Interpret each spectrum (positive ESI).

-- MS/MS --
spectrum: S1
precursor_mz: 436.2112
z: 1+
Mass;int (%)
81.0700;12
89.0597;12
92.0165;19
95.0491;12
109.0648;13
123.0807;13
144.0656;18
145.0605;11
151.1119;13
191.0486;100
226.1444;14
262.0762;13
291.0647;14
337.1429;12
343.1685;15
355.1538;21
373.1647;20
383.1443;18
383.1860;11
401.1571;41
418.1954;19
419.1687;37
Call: Small ions: 151.1119 C10H15O+, 145.0605 C5H9N2O3+, 144.0656 C6H10NO3+, 123.0807 C8H11O+, 109.0648 C7H9O+, 95.0491 C6H7O+, 89.0597 C4H9O2+, 81.0700 C6H9+. Retention time: 6.0 min.

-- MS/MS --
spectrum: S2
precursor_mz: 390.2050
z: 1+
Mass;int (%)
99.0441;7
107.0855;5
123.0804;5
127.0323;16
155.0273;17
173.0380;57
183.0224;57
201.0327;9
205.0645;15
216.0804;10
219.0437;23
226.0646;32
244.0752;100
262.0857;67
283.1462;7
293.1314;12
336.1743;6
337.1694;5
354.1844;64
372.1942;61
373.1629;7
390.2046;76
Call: Precursor loses H2O to 372.1942, 2 H2O to 354.1844. Small ions: 99.0441 C5H7O2+. Retention time: 6.3 min.

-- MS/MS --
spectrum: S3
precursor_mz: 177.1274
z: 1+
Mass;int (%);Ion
81.0700;9;C6H9+ (C6H8O lost)
91.0542;12;C7H7+ (C5H10O lost)
93.0700;15;C7H9+ (C5H8O lost)
95.0492;12;C6H7O+ (C6H10 lost)
95.0856;38;C7H11+ (C5H6O lost)
103.0390;78;
105.0699;11;C8H9+ (C4H8O lost)
107.0856;21;C8H11+ (C4H6O lost)
109.0649;22;C7H9O+ (C5H8 lost)
117.0699;11;C9H9+ (C3H8O lost)
119.0856;28;C9H11+ (C3H6O lost)
121.0648;20;C8H9O+ (C4H8 lost)
121.1012;13;C9H13+ (C3H4O lost)
124.0050;7;
131.0856;27;C10H11+ (C2H6O lost)
133.1012;22;C10H13+ (C2H4O lost)
135.0805;15;C9H11O+ (C3H6 lost)
135.1168;19;C10H15+ (C2H2O lost)
149.0963;11;C10H13O+ (C2H4 lost)
159.0807;32;
159.1170;74;C12H15+ (H2O lost)
177.1272;100;C12H17O+ precursor
Call: The ion is C12H17O+. Retention time: 6.5 min.

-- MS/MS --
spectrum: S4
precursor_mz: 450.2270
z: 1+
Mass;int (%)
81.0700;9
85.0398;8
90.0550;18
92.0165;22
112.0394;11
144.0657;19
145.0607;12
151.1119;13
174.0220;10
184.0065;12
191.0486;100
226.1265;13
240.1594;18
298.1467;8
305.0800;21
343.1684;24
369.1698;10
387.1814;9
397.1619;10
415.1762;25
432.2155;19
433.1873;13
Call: Precursor loses H2O to 432.2155. Small ions: 151.1119 C10H15O+, 145.0607 C5H9N2O3+, 144.0657 C6H10NO3+, 112.0394 C5H6NO2+, 90.0550 C3H8NO2+, 85.0398 C3H5N2O+, 81.0700 C6H9+. Tentative formulas, best first: C19H36N3O7S+ 0.21. Retention time: 6.5 min.

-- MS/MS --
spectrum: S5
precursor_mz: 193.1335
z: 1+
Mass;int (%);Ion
81.0701;4;C6H9+
91.0543;3;C7H7+
93.0700;4;C7H9+
100.0757;41;C5H10NO+ (C6H7N lost)
105.0700;6;C8H9+ (C3H8N2O lost)
107.0856;4;C8H11+ (C3H6N2O lost)
109.0649;3;C7H9O+ (C4H8N2 lost)
119.0856;7;C9H11+ (C2H6N2O lost)
120.0526;2;
133.1012;10;C10H13+ (CH4N2O lost)
135.0805;5;C9H11O+ (C2H6N2 lost)
137.0710;3;C7H9N2O+ (C4H8 lost)
147.0805;7;C10H11O+ (CH6N2 lost)
147.1169;9;
150.0789;7;C8H10N2O+•
151.0867;40;C8H11N2O+ (C3H6 lost)
151.1116;4;C10H15O+ (CH2N2 lost)
157.1014;4;
161.0600;3;
175.0756;4;
175.1118;12;
193.1340;100;C11H17N2O+ precursor
Call: Ion C11H17N2O+, likely [M+H]+ of C11H16N2O; structure open. Retention time: 6.8 min.

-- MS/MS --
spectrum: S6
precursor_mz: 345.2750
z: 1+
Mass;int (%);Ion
81.0701;2;
93.0700;2;
95.0856;3;
97.0759;2;
107.0856;3;
115.0867;100;C5H11N2O+
116.0707;8;C5H10NO2+
119.0856;2;
121.1014;3;
141.0656;2;
151.0710;3;
155.0704;3;
157.0988;3;
183.0978;2;
281.1540;2;
291.2433;4;
299.1646;2;
309.2538;11;C18H33N2O2+ (2 H2O lost)
327.1594;4;
327.1973;2;
327.2644;11;C18H35N2O3+ (H2O lost)
345.2737;4;C18H37N2O4+ precursor
Call: Likely 3-hydroxytridecanoyl ornithine, CCCCCCCCCCC(O)CC(=O)NC(CCCN)C(=O)O or a close isomer (C18H36N2O4, [M+H]+). Retention time: 7.7 min.
Structure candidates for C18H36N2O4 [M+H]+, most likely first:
  3-hydroxytridecanoyl ornithine, CCCCCCCCCCC(O)CC(=O)NC(CCCN)C(=O)O, p=0.50
  not listed, p=0.50

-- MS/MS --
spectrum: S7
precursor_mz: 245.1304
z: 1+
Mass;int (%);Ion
81.0692;17;C6H9+
93.0700;38;C7H9+
95.0856;21;C7H11+
99.0442;15;C5H7O2+
99.0805;40;C6H11O+
107.0856;29;C8H11+
109.0649;21;C7H9O+
109.1013;21;C8H13+
121.1012;17;C9H13+
123.0805;16;C8H11O+
127.0753;18;C7H11O2+
133.1013;47;C10H13+
135.0805;17;
149.1326;18;C11H17+ (C2H5ClO2 lost)
151.1119;100;C10H15O+ (C3H7ClO lost)
153.0911;25;C9H13O2+ (C4H9Cl lost)
173.1327;37;C13H17+ (H5ClO2 lost)
187.0886;92;C10H16ClO+ (C3H6O lost)
191.1432;41;C13H19O+ (H3ClO lost)
201.1027;13;
209.1536;43;C13H21O2+ (HCl lost)
245.1319;34;C13H22ClO2+ precursor
Call: Tentative composition C13H22ClO2+. Retention time: 8.1 min.

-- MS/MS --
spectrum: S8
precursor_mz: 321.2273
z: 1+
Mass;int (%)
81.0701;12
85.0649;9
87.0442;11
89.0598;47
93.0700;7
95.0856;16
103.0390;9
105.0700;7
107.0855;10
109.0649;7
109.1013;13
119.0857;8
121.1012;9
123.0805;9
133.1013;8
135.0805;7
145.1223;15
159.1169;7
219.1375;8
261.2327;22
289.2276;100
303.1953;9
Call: Ion C16H33O6+, likely [M+H]+ of C16H32O6; structure open. Retention time: 10.0 min.

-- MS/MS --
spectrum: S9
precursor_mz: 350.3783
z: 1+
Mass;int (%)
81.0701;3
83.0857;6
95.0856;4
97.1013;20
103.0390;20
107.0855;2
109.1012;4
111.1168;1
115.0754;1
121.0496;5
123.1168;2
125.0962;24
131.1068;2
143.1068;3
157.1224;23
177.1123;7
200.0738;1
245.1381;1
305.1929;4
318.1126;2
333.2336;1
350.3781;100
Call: Small ions: 143.1068 C8H15O2+, 131.1068 C7H15O2+, 125.0962 C8H13O+, 123.1168 C9H15+, 121.0496 C4H9O4+, 115.0754 C6H11O2+, 109.1012 C8H13+, 107.0855 C8H11+, 103.0390 C4H7O3+, 97.1013 C7H13+, 95.0856 C7H11+, 83.0857 C6H11+, 81.0701 C6H9+. Retention time: 10.3 min.

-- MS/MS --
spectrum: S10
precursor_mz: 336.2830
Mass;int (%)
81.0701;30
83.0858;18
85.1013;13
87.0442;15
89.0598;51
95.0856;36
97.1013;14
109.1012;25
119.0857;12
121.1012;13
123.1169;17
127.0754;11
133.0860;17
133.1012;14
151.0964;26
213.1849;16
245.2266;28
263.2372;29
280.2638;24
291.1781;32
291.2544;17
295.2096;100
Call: Tentative composition C18H39O5+. The selected precursor is its M+1 isotope peak. Retention time: 10.5 min.

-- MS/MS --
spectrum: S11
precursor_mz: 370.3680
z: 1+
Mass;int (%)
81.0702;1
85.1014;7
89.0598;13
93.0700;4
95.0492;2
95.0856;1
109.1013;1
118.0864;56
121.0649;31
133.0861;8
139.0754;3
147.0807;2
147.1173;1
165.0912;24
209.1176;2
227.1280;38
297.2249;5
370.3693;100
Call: Small ions: 165.0912 C10H13O2+, 139.0754 C8H11O2+, 133.0861 C6H13O3+, 121.0649 C8H9O+, 118.0864 C5H12NO2+, 93.0700 C7H9+, 89.0598 C4H9O2+, 85.1014 C6H13+. Retention time: 10.9 min.

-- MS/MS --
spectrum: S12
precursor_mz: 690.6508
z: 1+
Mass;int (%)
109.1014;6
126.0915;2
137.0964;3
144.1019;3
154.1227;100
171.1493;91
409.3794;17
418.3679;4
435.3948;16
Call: Small ions: 171.1493 C9H19N2O+, 154.1227 C9H16NO+, 109.1014 C8H13+. Tentative formulas, best first: C43H84N3O3+ 0.44. Retention time: 12.5 min.

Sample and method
Source given for the study: environmental samples
Acquired on: Q Exactive
Study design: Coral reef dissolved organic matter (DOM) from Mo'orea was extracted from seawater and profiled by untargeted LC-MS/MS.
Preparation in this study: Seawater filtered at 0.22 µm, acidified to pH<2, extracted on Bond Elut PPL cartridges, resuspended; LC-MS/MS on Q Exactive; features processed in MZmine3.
Setting: coral reef, Mo'orea
Method: Q Exactive LC-MS/MS, PPL extract
Material: seawater DOM (PPL extract)
Data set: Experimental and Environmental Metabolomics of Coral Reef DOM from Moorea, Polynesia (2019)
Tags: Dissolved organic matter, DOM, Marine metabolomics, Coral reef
